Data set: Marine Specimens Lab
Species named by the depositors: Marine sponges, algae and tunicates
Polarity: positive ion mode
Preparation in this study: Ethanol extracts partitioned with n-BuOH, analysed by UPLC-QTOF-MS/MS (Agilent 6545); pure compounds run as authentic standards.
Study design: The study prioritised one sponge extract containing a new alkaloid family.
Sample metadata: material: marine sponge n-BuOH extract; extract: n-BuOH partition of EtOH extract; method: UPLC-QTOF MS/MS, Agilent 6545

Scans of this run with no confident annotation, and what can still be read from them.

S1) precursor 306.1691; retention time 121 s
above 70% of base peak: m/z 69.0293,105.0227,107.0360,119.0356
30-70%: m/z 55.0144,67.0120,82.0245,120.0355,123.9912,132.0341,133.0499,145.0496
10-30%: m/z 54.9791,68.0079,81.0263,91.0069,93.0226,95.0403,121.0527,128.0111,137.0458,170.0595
Tentative composition C17H24NO4+. This scan alone may not settle the call. Much of the strong signal is not assigned to this ion.

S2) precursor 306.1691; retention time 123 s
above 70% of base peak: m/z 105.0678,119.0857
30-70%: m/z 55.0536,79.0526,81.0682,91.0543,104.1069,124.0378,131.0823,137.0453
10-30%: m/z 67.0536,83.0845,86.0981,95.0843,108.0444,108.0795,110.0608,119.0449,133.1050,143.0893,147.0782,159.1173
Tentative composition C17H24NO4+. Estimated probability 0.71.
Peak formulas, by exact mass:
  m/z 55.0536 C4H7+
  m/z 67.0536 C5H7+
  m/z 79.0526 C6H7+
  m/z 83.0845 C6H11+
  m/z 91.0543 C7H7+
  m/z 95.0843 C7H11+
  m/z 104.1069 C5H14NO+
  m/z 108.0444 C6H6NO+
  m/z 108.0795 C7H10N+
  m/z 110.0608 C6H8NO+
  m/z 119.0857 C9H11+
  m/z 124.0378 C6H6NO2+
  m/z 159.1173 C12H15+

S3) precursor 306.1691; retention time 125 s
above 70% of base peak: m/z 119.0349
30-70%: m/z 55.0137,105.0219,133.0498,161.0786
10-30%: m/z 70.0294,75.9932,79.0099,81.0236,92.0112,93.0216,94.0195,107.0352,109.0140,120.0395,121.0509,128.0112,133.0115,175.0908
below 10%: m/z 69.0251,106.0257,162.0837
Tentative composition C17H24NO4+. This scan alone may not settle the call. Estimated probability 0.69.
Peak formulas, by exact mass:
  m/z 70.0294 C3H4NO+
  m/z 107.0352 C3H7O4+
  m/z 119.0349 C4H7O4+
  m/z 121.0509 C4H9O4+
  m/z 133.0498 C5H9O4+

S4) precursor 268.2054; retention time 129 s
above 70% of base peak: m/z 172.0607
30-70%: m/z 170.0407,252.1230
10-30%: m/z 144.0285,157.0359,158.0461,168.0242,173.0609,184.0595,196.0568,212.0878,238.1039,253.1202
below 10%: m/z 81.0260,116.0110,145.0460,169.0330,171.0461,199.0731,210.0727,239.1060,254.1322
Tentative composition C19H26N+. This scan alone may not settle the call. Much of the strong signal is not assigned to this ion.

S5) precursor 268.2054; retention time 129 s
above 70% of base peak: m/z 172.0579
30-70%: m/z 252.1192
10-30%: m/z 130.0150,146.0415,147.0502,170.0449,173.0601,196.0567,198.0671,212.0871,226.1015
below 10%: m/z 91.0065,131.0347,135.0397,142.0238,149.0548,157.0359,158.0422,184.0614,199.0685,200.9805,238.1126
Tentative composition C19H26N+. This scan alone may not settle the call. Much of the strong signal is not assigned to this ion.

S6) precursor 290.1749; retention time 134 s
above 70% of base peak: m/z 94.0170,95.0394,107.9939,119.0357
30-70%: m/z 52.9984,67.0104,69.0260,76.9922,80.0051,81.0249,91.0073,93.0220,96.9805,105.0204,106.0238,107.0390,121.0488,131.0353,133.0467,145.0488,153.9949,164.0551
Tentative composition C17H24NO3+. This scan alone may not settle the call. Much of the strong signal is not assigned to this ion.

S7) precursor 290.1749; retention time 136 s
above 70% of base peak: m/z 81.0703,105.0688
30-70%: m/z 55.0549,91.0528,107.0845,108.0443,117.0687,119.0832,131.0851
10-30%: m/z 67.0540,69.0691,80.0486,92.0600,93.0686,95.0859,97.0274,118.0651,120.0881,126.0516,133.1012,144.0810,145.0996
Tentative composition C17H24NO3+. Estimated probability 0.63.
Peak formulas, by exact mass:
  m/z 55.0549 C4H7+
  m/z 67.0540 C5H7+
  m/z 69.0691 C5H9+
  m/z 80.0486 C5H6N+
  m/z 81.0703 C6H9+
  m/z 91.0528 C7H7+
  m/z 93.0686 C7H9+
  m/z 95.0859 C7H11+
  m/z 97.0274 C5H5O2+
  m/z 105.0688 C8H9+
  m/z 107.0845 C8H11+
  m/z 108.0443 C6H6NO+
  m/z 117.0687 C9H9+
  m/z 118.0651 C8H8N+
  m/z 131.0851 C10H11+
  m/z 133.1012 C10H13+
  m/z 144.0810 C10H10N+
  m/z 145.0996 C11H13+

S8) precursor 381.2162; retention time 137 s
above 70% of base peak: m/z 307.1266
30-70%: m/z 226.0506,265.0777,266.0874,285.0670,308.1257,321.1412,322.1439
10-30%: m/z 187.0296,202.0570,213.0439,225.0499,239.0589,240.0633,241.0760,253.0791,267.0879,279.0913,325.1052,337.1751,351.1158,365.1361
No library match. No confident formula. Neutral losses: C3H9N to 322.1439.

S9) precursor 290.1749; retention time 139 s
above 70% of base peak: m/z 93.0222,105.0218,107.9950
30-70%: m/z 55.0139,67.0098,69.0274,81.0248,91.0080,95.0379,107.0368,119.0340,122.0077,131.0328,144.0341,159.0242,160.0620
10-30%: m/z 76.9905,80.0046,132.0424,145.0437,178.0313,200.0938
Tentative composition C17H24NO3+. This scan alone may not settle the call. Much of the strong signal is not assigned to this ion.

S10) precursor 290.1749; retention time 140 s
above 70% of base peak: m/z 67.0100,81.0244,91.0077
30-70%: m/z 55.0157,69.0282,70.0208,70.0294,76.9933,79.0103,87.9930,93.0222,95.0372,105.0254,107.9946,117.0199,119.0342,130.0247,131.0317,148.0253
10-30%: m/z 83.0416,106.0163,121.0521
Tentative composition C17H24NO3+. This scan alone may not settle the call. Much of the strong signal is not assigned to this ion.

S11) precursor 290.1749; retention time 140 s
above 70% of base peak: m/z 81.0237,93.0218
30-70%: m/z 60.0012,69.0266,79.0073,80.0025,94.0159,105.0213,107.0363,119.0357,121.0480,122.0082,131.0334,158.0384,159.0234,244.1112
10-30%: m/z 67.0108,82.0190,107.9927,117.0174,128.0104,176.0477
Tentative composition C17H24NO3+. This scan alone may not settle the call. Much of the strong signal is not assigned to this ion.

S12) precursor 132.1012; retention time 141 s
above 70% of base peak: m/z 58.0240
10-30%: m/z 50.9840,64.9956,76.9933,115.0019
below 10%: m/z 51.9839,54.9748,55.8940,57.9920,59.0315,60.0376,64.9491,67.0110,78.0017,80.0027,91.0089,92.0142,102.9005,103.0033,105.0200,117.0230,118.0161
Tentative composition C6H14NO2+. Much of the strong signal is not assigned to this ion.

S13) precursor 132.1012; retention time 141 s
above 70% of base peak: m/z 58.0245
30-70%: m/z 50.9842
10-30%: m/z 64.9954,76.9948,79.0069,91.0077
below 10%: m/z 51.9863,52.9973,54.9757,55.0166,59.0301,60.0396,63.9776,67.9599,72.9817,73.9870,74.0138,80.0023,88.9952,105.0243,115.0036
Tentative composition C6H14NO2+. Much of the strong signal is not assigned to this ion.

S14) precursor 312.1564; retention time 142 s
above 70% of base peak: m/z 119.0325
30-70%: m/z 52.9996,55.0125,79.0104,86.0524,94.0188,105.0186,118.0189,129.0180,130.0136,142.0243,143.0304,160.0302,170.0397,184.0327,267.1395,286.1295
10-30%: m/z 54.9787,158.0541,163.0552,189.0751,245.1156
Tentative composition C17H23NNaO3+. This ion alone may not settle the call. Much of the strong signal is not assigned to this ion.

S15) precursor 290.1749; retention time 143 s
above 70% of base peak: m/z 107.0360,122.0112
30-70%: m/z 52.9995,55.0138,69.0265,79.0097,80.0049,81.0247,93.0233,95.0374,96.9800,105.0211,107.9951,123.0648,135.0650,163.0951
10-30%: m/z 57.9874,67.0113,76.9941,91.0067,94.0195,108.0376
Tentative composition C17H24NO3+. This scan alone may not settle the call. Much of the strong signal is not assigned to this ion.

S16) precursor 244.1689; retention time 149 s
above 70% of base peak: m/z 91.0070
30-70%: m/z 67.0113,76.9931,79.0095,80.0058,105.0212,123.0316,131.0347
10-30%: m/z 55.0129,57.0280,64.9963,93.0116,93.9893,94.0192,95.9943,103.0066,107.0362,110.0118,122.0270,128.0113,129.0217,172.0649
Tentative composition C16H22NO+. This scan alone may not settle the call. Much of the strong signal is not assigned to this ion.

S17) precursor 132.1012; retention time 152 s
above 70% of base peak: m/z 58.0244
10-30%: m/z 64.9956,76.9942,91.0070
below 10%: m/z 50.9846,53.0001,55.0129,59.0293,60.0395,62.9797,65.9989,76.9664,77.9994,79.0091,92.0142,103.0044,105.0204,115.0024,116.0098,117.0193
Tentative composition C6H14NO2+. Much of the strong signal is not assigned to this ion.

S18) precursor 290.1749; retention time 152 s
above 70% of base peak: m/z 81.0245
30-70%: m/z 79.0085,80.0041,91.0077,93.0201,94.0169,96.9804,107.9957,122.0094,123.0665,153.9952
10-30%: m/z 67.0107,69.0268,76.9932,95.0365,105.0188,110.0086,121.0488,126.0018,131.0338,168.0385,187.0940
Tentative composition C17H24NO3+. This scan alone may not settle the call. Much of the strong signal is not assigned to this ion.

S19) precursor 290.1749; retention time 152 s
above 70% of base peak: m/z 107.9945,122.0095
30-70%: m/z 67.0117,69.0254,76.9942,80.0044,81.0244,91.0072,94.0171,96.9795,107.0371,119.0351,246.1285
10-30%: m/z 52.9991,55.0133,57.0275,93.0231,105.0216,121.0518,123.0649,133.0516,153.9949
Tentative composition C17H24NO3+. This scan alone may not settle the call. Much of the strong signal is not assigned to this ion.

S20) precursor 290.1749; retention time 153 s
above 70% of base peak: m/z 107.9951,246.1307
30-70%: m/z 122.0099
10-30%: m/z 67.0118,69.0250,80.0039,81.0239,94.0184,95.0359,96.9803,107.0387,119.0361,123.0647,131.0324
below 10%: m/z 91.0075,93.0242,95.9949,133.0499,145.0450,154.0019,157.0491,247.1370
Tentative composition C17H24NO3+. This scan alone may not settle the call. Much of the strong signal is not assigned to this ion.

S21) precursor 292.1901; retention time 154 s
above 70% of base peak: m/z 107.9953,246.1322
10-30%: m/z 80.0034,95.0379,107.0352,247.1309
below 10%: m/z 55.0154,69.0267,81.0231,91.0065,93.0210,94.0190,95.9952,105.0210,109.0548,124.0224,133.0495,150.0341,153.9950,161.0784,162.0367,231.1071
Tentative composition C17H26NO3+. This scan alone may not settle the call. Much of the strong signal is not assigned to this ion.

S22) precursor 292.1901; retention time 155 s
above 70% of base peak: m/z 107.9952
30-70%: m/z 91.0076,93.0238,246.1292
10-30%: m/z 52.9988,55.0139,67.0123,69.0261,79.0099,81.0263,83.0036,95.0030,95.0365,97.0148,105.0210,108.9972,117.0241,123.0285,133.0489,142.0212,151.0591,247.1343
Composition C17H26NO3+; not identified further. This scan alone may not settle the call. Much of the strong signal is not assigned to this ion.
